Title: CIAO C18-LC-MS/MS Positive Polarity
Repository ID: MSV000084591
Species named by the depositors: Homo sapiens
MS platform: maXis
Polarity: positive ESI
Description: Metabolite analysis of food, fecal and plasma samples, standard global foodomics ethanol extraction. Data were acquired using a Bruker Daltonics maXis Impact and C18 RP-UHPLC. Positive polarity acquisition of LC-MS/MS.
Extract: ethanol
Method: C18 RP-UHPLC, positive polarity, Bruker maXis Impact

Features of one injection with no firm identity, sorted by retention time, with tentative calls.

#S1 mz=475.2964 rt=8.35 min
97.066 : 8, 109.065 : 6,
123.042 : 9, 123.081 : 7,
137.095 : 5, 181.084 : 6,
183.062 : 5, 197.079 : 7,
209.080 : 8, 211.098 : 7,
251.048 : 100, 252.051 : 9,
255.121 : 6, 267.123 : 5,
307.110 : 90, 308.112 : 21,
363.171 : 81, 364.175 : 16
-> Likely formula C28H43O4P ([M+H]+, ion C28H44O4P+). (p = 0.88).
Peaks:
- 97.066 = C6H9O+
- 109.065 = C7H9O+
- 251.048 = C12H12O4P+
- 307.110 = C16H20O4P+
- 363.171 = C20H28O4P+
Chance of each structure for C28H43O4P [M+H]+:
- bis(2,4-ditert-butylphenyl) hydrogen phosphate, CC(C)(C)c1ccc(OP(=O)(O)Oc2ccc(C(C)(C)C)cc2C(C)(C)C)c(C(C)(C)C)c1 (0.44)
- bis(2,6-ditert-butylphenyl) hydrogen phosphate, CC(C)(C)c1cccc(C(C)(C)C)c1OP(=O)(O)Oc1c(C(C)(C)C)cccc1C(C)(C)C (0.07)
- bis(4-tert-butylphenyl) 2-ethylhexyl phosphate, CCCCC(CC)COP(=O)(Oc1ccc(C(C)(C)C)cc1)Oc1ccc(C(C)(C)C)cc1 (0.04)
- CC(C)(C)CC(C)(C)c1ccc(OP(=O)(O)Oc2ccc(C(C)(C)CC(C)(C)C)cc2)cc1 (0.03)
- something else (0.42)

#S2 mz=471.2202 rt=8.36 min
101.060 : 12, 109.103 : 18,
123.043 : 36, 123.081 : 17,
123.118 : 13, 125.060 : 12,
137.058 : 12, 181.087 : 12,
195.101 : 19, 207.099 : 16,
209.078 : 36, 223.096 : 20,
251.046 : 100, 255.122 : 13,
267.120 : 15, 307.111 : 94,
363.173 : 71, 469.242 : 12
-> Low-mass fragments fit 123.118 C9H15+, 109.103 C8H13+.

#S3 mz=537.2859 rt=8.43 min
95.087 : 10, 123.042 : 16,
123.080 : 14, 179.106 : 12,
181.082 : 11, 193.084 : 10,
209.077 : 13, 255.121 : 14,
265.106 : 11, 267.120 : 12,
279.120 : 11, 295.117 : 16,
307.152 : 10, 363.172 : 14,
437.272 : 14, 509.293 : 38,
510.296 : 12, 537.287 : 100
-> Mass differences fit CO to 509.293. Low-mass fragments fit 95.087 C7H11+.
